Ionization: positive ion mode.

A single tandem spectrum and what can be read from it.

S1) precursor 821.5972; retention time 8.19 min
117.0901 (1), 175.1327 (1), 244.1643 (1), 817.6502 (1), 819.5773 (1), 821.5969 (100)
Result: Ion formula probably C42H86NaO13+. Another ion of the same compound would help confirm this.
